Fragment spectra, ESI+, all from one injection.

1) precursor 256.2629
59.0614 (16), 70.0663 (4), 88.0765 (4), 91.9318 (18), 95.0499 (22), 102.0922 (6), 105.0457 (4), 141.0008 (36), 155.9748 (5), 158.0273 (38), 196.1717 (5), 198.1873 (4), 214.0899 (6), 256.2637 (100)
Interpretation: Main product ions: 198.1873 C12H24NO+, 102.0922 C5H12NO+, 88.0765 C4H10NO+, 70.0663 C4H8N+. Ion formula probably C16H34NO+. Observed at 6.0 min.

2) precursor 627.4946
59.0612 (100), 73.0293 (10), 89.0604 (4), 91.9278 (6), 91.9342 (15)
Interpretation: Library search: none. Candidate ion formulas, none certain: C35H67N2O7+ (50% of fragment height). By mass alone: 73.0293 C3H5O2+, 59.0612 C2H7N2+. Observed at 8.2 min.

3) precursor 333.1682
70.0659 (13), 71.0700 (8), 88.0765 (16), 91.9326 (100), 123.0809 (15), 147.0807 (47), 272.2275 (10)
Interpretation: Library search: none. Formula: undetermined. By mass alone: 88.0765 C4H10NO+, 70.0659 C4H8N+. Observed at 3.8 min.

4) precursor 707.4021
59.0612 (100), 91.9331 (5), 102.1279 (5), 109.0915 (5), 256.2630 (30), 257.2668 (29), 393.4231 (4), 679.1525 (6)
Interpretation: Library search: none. Formula: undetermined. By mass alone: 102.1279 C6H16N+, 59.0612 C2H7N2+. Observed at 5.5 min.

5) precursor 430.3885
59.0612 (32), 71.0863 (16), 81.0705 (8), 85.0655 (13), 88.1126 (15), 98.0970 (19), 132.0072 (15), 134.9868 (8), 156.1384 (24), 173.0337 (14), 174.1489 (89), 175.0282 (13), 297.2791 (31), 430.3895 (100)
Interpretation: Ion C25H52NO4+, likely [M+H]+ of C25H51NO4; structure open. Class: Fatty Acyls. A better scan would help confirm this. Observed at 6.7 min.
Structure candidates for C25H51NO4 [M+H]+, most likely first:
- CCCCCCCCCCCCCCCC(=O)OC(C)CN(CC(C)O)CC(C)O (in silico), p=0.17
- something else, p=0.83

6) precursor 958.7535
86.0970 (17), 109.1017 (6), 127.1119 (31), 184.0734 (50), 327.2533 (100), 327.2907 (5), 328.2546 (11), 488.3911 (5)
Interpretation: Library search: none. Formula: undetermined. By mass alone: 109.1017 C8H13+, 86.0970 C5H12N+. Observed at 8.7 min.

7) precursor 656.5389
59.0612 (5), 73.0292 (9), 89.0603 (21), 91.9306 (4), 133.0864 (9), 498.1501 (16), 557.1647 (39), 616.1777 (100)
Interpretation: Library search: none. Formula: undetermined. By mass alone: 89.0603 C4H9O2+, 73.0292 C3H5O2+, 59.0612 C2H7N2+. Commonly read as 89.0603 (polyethylene glycol unit), though other structures fit. Observed at 6.0 min.

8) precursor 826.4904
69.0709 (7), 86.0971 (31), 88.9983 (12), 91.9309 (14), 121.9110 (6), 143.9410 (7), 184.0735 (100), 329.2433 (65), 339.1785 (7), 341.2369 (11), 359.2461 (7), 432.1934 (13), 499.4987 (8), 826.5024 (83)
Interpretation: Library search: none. Formula: undetermined. By mass alone: 86.0971 C5H12N+, 69.0709 C5H9+. Observed at 6.8 min.

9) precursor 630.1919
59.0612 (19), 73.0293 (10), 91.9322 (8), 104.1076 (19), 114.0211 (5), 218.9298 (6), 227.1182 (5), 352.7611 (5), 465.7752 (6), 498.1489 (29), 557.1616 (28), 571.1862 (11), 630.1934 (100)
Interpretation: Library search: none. Formula: undetermined. Losses from the precursor: C5H8O4 to 498.1489. By mass alone: 104.1076 C5H14NO+, 73.0293 C3H5O2+, 59.0612 C2H7N2+. Commonly read as 104.1076 (choline), though other structures fit. Observed at 5.3 min.

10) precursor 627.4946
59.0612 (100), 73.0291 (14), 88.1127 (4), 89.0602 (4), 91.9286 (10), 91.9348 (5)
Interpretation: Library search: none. Candidate ion formulas, none certain: C35H67N2O7+ (62% of fragment height). By mass alone: 73.0291 C3H5O2+, 59.0612 C2H7N2+. Observed at 8.5 min.

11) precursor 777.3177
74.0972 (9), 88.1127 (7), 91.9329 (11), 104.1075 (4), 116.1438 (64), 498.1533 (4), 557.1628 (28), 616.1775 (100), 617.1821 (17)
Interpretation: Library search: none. Formula: undetermined. By mass alone: 116.1438 C7H18N+, 88.1127 C5H14N+, 74.0972 C4H12N+. Observed at 5.2 min.

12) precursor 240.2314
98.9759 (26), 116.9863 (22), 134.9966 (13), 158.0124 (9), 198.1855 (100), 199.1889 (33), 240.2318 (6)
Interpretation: Ion formula probably C15H30NO+. Observed at 3.3 min.

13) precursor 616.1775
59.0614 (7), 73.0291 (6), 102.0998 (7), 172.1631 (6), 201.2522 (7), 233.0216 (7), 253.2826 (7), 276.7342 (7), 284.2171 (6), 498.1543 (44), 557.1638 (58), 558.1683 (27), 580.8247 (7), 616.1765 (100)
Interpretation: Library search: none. Formula: undetermined. By mass alone: 73.0291 C3H5O2+, 59.0614 C2H7N2+. Observed at 8.2 min.

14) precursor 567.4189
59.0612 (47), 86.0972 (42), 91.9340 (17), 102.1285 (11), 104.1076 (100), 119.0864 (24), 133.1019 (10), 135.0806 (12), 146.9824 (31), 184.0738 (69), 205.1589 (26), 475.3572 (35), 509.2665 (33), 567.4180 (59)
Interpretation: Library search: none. Formula: undetermined. By mass alone: 119.0864 C9H11+, 104.1076 C5H14NO+, 102.1285 C6H16N+, 86.0972 C5H12N+, 59.0612 C2H7N2+. Commonly read as 104.1076 (choline), though other structures fit. Observed at 3.7 min.

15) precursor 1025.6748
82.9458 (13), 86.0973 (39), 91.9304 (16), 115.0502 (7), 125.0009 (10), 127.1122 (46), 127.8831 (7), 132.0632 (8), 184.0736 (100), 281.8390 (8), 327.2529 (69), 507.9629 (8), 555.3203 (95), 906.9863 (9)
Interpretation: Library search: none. Formula: undetermined. By mass alone: 115.0502 C4H7N2O2+, 86.0973 C5H12N+. Observed at 8.8 min.

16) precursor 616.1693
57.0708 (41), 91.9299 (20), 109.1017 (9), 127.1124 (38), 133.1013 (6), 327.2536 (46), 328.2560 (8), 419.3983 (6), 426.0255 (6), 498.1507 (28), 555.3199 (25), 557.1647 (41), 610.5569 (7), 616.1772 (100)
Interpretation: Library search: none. Formula: undetermined. By mass alone: 109.1017 C8H13+, 57.0708 C4H9+. Observed at 8.8 min.

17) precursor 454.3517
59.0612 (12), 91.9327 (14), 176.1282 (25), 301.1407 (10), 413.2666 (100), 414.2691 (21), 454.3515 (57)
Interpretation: Ion formula probably C26H48NO5+. Another ion of the same compound would help confirm this. Some main peaks are unassigned, so the spectrum may be mixed. Observed at 4.6 min.

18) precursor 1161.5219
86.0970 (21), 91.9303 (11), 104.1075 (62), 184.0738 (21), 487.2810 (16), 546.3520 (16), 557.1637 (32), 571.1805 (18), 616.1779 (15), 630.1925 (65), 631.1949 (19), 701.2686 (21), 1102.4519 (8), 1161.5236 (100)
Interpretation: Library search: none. Formula: undetermined. Losses from the precursor: C3H9N to 1102.4519. By mass alone: 104.1075 C5H14NO+, 86.0970 C5H12N+. Commonly read as 104.1075 (choline), though other structures fit. Observed at 5.1 min.

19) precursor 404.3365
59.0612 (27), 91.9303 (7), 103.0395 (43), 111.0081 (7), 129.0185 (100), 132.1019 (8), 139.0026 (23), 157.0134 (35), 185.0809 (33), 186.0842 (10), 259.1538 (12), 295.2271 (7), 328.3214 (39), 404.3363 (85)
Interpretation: Ion formula probably C22H46NO5+. Another ion of the same compound would help confirm this. Observed at 3.4 min.

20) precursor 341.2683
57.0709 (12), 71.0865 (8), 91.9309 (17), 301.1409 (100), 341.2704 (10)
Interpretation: The ion is C20H37O4+. A better scan would help confirm this. Some main peaks are unassigned, so the spectrum may be mixed. Observed at 9.7 min.

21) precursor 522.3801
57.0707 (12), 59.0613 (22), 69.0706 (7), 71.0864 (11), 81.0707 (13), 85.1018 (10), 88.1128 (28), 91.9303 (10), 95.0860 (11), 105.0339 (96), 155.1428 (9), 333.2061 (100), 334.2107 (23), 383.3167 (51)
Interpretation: Main product ions: 333.2061 C20H29O4+, 105.0339 C7H5O+. Ion formula probably C30H52NO6+. Observed at 9.1 min.

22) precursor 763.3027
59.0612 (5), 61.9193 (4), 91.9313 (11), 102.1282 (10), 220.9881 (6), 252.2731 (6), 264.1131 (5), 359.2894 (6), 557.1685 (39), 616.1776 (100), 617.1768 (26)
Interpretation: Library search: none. Formula: undetermined. By mass alone: 102.1282 C6H16N+, 59.0612 C2H7N2+. Observed at 5.6 min.

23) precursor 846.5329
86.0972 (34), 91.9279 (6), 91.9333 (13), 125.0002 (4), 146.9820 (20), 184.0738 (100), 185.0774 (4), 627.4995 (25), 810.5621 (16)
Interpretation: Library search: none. Formula: undetermined. Losses from the precursor: HCl to 810.5621. By mass alone: 86.0972 C5H12N+. Observed at 10.5 min.

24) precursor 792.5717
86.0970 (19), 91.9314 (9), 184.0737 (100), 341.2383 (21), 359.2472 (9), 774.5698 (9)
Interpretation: Fragments: 774.5698 C42H81NO9P+, 184.0737 C5H15NO4P+, 86.0970 C5H12N+. Likely the lipid PC 34:1;O2 (C42H82NO10P, [M+H]+). Observed at 7.0 min.

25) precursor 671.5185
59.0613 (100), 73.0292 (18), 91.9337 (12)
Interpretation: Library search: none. Formula: undetermined. By mass alone: 73.0292 C3H5O2+, 59.0613 C2H7N2+. Observed at 10.3 min.

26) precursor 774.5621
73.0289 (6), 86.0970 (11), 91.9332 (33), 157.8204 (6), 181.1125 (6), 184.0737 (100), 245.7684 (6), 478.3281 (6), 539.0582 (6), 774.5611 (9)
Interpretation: Peaks explained: 478.3281 C24H49NO6P+, 184.0737 C5H15NO4P+, 86.0970 C5H12N+, 73.0289 C3H5O2+. Likely the lipid PC 34:2;O (C42H80NO9P, [M+H]+). Observed at 8.4 min.

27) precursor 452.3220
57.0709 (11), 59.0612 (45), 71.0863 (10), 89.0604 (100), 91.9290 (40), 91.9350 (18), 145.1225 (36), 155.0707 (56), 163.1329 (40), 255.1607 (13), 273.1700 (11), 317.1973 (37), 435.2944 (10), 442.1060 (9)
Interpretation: Assigned ions: 163.1329 C8H19O3+, 155.0707 C8H11O3+, 145.1225 C8H17O2+, 89.0604 C4H9O2+. [M+NH4]+ of C22H42O8; probably Bis[2-(2-butoxyethoxy)ethyl] hexandioate, CCCCOCCOCCOC(=O)CCCCC(=O)OCCOCCOCCCC or a near isomer. Observed at 9.4 min.
Structure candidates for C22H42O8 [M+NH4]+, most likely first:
- Bis[2-(2-butoxyethoxy)ethyl] hexandioate, CCCCOCCOCCOC(=O)CCCCC(=O)OCCOCCOCCCC, p=0.34
- bis[2-[2-(2-methylpropoxy)ethoxy]ethyl] hexanedioate, CC(C)COCCOCCOC(=O)CCCCC(=O)OCCOCCOCC(C)C, p=0.04
- bis[2-(2-butoxyethoxy)ethyl] 2-propylpropanedioate, CCCCOCCOCCOC(=O)C(CCC)C(=O)OCCOCCOCCCC, p=0.04
- something else, p=0.58

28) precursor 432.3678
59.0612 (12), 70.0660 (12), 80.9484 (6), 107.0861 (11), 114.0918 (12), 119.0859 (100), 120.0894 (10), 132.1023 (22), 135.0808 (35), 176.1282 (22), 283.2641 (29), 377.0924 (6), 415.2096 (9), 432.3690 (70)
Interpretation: Peaks explained: 283.2641 C18H35O2+, 176.1282 C8H18NO3+, 135.0808 C9H11O+, 132.1023 C6H14NO2+, 119.0859 C9H11+, 70.0660 C4H8N+. Ion C24H50NO5+, likely [M+H]+ of C24H49NO5; structure open. Observed at 4.5 min.
Structure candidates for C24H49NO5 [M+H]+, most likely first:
- CCCCCCCCCCCCCCCC(=O)OCCN(CCO)CCOCCO (in silico), p=0.13
- CCCCCCCCCCCCCCCC(=O)OCCOCCN(CCO)CCO (in silico), p=0.04
- something else, p=0.83

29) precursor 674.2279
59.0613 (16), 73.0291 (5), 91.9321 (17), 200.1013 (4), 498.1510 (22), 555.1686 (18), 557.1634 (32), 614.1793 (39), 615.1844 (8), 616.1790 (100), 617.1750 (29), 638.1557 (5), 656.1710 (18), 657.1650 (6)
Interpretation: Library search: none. Formula: undetermined. By mass alone: 73.0291 C3H5O2+, 59.0613 C2H7N2+. Observed at 5.7 min.

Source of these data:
Organism: Homo sapiens
Instrument: Q-Exactive
Preparation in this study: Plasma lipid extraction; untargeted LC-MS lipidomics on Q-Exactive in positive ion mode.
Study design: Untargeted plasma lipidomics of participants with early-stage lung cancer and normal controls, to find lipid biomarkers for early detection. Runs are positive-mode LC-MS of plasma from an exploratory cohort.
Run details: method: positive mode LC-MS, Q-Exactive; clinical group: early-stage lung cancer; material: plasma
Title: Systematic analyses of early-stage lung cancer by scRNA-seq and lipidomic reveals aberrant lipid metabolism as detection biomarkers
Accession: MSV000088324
